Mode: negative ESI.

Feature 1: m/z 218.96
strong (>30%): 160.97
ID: Tentative composition C8H5Cl2O3-. RT = 37.3 min CE 35.

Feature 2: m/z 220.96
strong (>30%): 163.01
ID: Tentative composition C8H5Cl2O3-. The selected precursor is its M+2 isotope peak. RT = 37.3 min CE 35.

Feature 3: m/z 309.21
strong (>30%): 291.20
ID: Tentative composition C18H29O4-. This scan alone may not settle the call. RT = 37.4 min CE 35.

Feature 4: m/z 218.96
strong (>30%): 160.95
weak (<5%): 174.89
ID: Composition C8H5Cl2O3-; not identified further. This scan alone may not settle the call. RT = 37.4 min CE 35.

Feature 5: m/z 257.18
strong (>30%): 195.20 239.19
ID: Tentative composition C14H25O4-. This scan alone may not settle the call. RT = 37.4 min CE 35.

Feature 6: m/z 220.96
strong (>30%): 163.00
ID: Tentative composition C8H5Cl2O3-. The selected precursor is its M+2 isotope peak. RT = 37.4 min CE 35.

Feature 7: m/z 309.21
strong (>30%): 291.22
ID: Tentative composition C18H29O4-. This scan alone may not settle the call. RT = 37.4 min CE 35.

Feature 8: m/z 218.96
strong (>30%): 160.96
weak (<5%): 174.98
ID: [M-H]- of C8H6Cl2O3; best candidate, uncertain: 2,4-Dichlorophenoxyacetic acid, O=C(O)COc1ccc(Cl)cc1Cl. (p = 0.56). RT = 37.4 min CE 35.
Chance of each structure for C8H6Cl2O3 [M-H]-: 2,4-Dichlorophenoxyacetic acid, O=C(O)COc1ccc(Cl)cc1Cl, p=56%; not listed, p=44%

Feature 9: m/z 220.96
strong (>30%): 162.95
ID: Composition C8H5Cl2O3-; not identified further. The selected precursor is its M+2 isotope peak. RT = 37.4 min CE 35.

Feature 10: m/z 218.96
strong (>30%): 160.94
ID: Tentative composition C8H5Cl2O3-. RT = 37.4 min CE 35.

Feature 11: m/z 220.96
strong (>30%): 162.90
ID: Composition C8H5Cl2O3-; not identified further. The selected precursor is its M+2 isotope peak. RT = 37.4 min CE 35.

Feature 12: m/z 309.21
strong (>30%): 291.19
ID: Tentative composition C18H29O4-. This scan alone may not settle the call. (p = 0.83). RT = 37.4 min CE 35.

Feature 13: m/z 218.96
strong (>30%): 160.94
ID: Tentative composition C8H5Cl2O3-. This scan alone may not settle the call. RT = 37.4 min CE 35.

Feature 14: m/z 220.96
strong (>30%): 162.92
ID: Tentative composition C8H5Cl2O3-. The selected precursor is its M+2 isotope peak. RT = 37.5 min CE 35.

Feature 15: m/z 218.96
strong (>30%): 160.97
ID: Composition C8H5Cl2O3-; not identified further. This scan alone may not settle the call. RT = 37.5 min CE 35.

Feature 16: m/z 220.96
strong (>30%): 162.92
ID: Tentative composition C8H5Cl2O3-. The selected precursor is its M+2 isotope peak. RT = 37.5 min CE 35.

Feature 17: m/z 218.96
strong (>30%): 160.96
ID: Composition C8H5Cl2O3-; not identified further. This scan alone may not settle the call. RT = 37.5 min CE 35.

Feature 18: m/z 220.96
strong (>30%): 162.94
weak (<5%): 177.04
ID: Composition C8H5Cl2O3-; not identified further. The selected precursor is its M+2 isotope peak. RT = 37.5 min CE 35.

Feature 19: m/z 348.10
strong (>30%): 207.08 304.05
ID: Tentative composition C16H18N3O4S-. This scan alone may not settle the call. RT = 37.5 min CE 35.

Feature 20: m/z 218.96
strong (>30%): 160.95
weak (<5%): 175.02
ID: Tentative composition C8H5Cl2O3-. RT = 37.5 min CE 35.

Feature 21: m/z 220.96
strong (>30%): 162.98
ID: Tentative composition C8H5Cl2O3-. The selected precursor is its M+2 isotope peak. RT = 37.5 min CE 35.

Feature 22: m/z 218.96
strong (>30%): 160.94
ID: Tentative composition C8H5Cl2O3-. RT = 37.6 min CE 35.

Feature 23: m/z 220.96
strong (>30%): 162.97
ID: Tentative composition C8H5Cl2O3-. The selected precursor is its M+2 isotope peak. RT = 37.6 min CE 35.

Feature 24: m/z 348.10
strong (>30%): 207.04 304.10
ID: [M-H]- of C16H19N3O4S; a weak lead is Ampicillin, CC1(C)SC2C(NC(=O)C(N)c3ccccc3)C(=O)N2C1C(=O)O or something close to it. This scan alone may not settle the call. (p = 0.68). RT = 37.6 min CE 35.
Chance of each structure for C16H19N3O4S [M-H]-: Ampicillin, CC1(C)SC2C(NC(=O)C(N)c3ccccc3)C(=O)N2C1C(=O)O, p=68%; Penicillin T, CC1(C)SC2C(NC(=O)Cc3ccc(N)cc3)C(=O)N2C1C(=O)O, p=3%; not listed, p=29%

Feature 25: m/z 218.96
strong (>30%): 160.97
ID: Tentative composition C8H5Cl2O3-. RT = 37.6 min CE 35.

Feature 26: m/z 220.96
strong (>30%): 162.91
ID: Composition C8H5Cl2O3-; not identified further. The selected precursor is its M+2 isotope peak. RT = 37.6 min CE 35.

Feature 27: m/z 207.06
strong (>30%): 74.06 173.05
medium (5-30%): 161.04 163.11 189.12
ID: Tentative composition C10H11N2OS-. May be an in-source fragment. RT = 37.6 min CE 35.

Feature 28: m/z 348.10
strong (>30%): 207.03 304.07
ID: [M-H]- of C16H19N3O4S; a weak lead is Ampicillin, CC1(C)SC2C(NC(=O)C(N)c3ccccc3)C(=O)N2C1C(=O)O or something close to it. This scan alone may not settle the call. (p = 0.68). RT = 37.6 min CE 35.
Chance of each structure for C16H19N3O4S [M-H]-: Ampicillin, CC1(C)SC2C(NC(=O)C(N)c3ccccc3)C(=O)N2C1C(=O)O, p=68%; Penicillin T, CC1(C)SC2C(NC(=O)Cc3ccc(N)cc3)C(=O)N2C1C(=O)O, p=3%; not listed, p=29%

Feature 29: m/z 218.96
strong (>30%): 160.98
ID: Tentative composition C8H5Cl2O3-. RT = 37.6 min CE 35.

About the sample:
Listed for the study as a whole: Jatropha curcas, blank sample
Acquired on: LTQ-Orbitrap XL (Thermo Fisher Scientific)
Run details: dev stage: stage 1 (female flower-buds); isolate: KDRI2022_SE15_JC0001; tissue: fruit
Study: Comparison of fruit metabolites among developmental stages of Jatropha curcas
